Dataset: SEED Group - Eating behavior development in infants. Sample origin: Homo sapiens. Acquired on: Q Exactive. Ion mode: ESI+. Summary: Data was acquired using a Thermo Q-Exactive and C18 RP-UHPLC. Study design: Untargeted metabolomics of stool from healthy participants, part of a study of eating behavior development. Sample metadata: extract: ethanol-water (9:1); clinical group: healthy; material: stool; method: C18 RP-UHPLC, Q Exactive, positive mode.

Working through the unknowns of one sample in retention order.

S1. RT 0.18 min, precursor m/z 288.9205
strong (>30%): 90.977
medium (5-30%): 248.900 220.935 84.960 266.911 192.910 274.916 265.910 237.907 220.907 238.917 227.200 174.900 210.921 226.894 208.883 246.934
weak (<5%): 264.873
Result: Reads as inorganic or metal-containing ion. Confidence 0.80.

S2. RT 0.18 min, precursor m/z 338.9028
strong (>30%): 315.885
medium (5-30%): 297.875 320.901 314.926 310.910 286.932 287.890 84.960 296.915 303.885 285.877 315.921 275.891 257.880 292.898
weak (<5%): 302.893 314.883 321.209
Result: Reads as inorganic or metal-containing ion. Confidence 0.80.

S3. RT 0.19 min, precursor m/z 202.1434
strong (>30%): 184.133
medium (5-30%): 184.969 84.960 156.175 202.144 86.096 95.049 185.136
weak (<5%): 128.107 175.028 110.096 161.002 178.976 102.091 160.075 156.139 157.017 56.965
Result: Ion formula probably C10H20NO3+. Confidence 0.88.
Fragment ions: 86.096 C5H12N+ | 95.049 C6H7O+ | 110.096 C7H12N+ (C3H8O3 lost) | 128.107 C7H14NO+ (C3H6O2 lost) | 184.133 C10H18NO2+ (H2O lost) | 202.144 C10H20NO3+ precursor

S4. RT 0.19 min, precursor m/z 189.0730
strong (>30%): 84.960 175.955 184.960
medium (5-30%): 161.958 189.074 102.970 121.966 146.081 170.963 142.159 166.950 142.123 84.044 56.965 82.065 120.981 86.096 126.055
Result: Fragments with one fitting formula: 84.044 C4H6NO+, 82.065 C5H8N+. No formula scored well. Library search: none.

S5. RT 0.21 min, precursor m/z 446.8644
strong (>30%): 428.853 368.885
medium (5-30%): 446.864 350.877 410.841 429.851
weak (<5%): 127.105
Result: Reads as inorganic or metal-containing ion. Confidence 0.80.

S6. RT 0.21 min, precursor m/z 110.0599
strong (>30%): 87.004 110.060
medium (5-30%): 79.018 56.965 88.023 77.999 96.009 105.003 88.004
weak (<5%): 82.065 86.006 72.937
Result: Ion formula probably C6H8NO+. A better scan would help confirm this. Much of the strong signal is not assigned to this ion.

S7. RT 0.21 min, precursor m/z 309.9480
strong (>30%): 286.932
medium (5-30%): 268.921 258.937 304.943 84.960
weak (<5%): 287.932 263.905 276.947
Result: Reads as inorganic or metal-containing ion. Confidence 0.80.

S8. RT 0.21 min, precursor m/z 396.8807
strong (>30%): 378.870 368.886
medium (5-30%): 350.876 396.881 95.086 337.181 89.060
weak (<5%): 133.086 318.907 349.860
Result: Reads as inorganic or metal-containing ion. Confidence 0.80.

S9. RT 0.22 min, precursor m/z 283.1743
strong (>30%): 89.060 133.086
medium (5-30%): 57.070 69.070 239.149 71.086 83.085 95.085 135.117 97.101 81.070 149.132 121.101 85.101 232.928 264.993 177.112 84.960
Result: [M+H]+ of C12H26O7; best candidate, uncertain: Hexaethylene glycol, OCCOCCOCCOCCOCCOCCO. Confidence 0.64.
Fragment ions: 57.070 C4H9+ | 69.070 C5H9+ | 71.086 C5H11+ | 81.070 C6H9+ | 83.085 C6H11+ | 85.101 C6H13+ | 89.060 C4H9O2+ | 95.085 C7H11+ | 97.101 C7H13+ | 121.101 C9H13+ | 135.117 C10H15+ | 149.132 C11H17+ | 177.112 C8H17O4+ | 239.149 C10H23O6+ (C2H4O lost)
Structure candidates for C12H26O7 [M+H]+, most likely first: Hexaethylene glycol, OCCOCCOCCOCCOCCOCCO (0.64) | other (0.36)

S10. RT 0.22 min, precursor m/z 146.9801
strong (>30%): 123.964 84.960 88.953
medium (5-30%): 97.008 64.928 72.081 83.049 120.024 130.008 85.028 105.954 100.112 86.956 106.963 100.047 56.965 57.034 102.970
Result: Reads as inorganic or metal-containing ion. A better scan would help confirm this. Confidence 0.78.

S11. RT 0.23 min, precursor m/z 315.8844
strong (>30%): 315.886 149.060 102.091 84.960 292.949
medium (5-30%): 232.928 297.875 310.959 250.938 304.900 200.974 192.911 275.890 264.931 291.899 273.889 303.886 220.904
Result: Reads as inorganic or metal-containing ion. Confidence 0.80.

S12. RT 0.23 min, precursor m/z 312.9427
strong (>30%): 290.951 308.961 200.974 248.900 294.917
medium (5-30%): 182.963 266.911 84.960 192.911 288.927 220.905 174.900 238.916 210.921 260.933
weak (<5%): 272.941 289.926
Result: Reads as inorganic or metal-containing ion. Confidence 0.80.

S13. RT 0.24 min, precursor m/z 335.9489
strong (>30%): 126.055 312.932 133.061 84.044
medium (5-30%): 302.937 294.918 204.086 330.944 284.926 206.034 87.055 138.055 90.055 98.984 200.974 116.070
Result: Reads as inorganic or metal-containing ion. A better scan would help confirm this. Confidence 0.78.

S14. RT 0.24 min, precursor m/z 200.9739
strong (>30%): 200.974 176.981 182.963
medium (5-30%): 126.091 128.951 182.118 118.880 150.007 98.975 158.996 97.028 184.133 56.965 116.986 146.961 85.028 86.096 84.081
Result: Precursor loses H2O to 182.963. No formula scored well. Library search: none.

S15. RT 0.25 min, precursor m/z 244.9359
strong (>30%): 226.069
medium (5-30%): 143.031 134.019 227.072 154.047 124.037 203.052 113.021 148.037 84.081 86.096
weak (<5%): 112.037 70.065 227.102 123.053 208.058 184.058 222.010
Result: No formula scored well. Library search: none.

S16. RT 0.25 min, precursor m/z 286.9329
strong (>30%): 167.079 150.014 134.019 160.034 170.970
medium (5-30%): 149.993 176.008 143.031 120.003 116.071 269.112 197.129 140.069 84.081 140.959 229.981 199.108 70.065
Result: Fragments with one fitting formula: 84.081 C5H10N+, 70.065 C4H8N+. No formula scored well. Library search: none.

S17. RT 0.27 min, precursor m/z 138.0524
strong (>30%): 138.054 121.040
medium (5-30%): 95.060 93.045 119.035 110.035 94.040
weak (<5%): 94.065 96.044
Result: Ion formula probably C5H9NNaO2+. May be an in-source fragment.

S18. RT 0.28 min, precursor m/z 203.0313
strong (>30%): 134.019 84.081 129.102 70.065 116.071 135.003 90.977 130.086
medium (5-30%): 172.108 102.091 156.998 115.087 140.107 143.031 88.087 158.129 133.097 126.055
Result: Fragments with one fitting formula: 126.055 C6H8NO2+, 70.065 C4H8N+. Possible markers: 70.065 (proline immonium). No formula scored well. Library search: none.

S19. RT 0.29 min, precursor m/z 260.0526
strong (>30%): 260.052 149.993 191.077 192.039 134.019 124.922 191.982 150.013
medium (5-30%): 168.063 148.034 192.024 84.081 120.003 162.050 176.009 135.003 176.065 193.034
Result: No formula scored well. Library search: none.

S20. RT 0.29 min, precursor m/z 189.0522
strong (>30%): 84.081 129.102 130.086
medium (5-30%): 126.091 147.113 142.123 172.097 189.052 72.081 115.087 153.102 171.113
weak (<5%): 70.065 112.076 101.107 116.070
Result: Fragments with one fitting formula: 84.081 C5H10N+, 72.081 C4H10N+. Possible markers: 84.081 (lysine or pipecolate immonium). No formula scored well. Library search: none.

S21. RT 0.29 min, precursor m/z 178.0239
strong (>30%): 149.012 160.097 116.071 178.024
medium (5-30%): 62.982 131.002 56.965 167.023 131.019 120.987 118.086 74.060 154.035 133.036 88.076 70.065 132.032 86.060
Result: No formula scored well. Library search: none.

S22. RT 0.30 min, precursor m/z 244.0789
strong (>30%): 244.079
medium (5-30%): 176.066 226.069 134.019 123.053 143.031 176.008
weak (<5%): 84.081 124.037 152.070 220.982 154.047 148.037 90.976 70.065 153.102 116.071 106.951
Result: C8H15NNaO6+; most likely C8H15NO6 as [M+Na]+. No structure assigned. Confidence 0.94.
Fragment ions: 70.065 C4H8N+ | 84.081 C5H10N+ | 116.071 C5H10NO2+ | 124.037 C4H7NNaO2+ | 143.031 C4H8NaO4+ | 152.070 C8H10NO2+ (H5NaO4 lost) | 154.047 C5H9NNaO3+ (C3H6O3 lost) | 226.069 C8H13NNaO5+ (H2O lost) | 244.079 C8H15NNaO6+ precursor
Structure candidates for C8H15NO6 [M+Na]+, most likely first: N-Acetyl-D-Mannosamine, CC(=O)NC(C=O)C(O)C(O)C(O)CO (0.30) | N-acetylglucosamine, CC(=O)NC1C(O)OC(CO)C(O)C1O (0.07) | other (0.63)

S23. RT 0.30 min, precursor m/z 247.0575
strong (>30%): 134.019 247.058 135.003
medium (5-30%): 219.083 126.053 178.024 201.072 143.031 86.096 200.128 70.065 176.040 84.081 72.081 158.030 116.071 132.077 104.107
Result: Fragments with one fitting formula: 116.071 C5H10NO2+, 86.096 C5H12N+, 84.081 C5H10N+, 72.081 C4H10N+, 70.065 C4H8N+. No formula scored well. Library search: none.

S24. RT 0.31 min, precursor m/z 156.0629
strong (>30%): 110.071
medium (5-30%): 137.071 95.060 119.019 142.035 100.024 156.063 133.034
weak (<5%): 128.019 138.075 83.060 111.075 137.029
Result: Ion formula probably C5H11NNaO3+.

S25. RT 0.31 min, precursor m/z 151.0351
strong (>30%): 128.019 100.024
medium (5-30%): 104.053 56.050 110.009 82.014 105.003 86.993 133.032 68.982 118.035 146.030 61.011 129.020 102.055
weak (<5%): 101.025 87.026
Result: Reads as magnesium adduct ion (MgC5H7N2O2+). A better scan would help confirm this. Confidence 0.77.
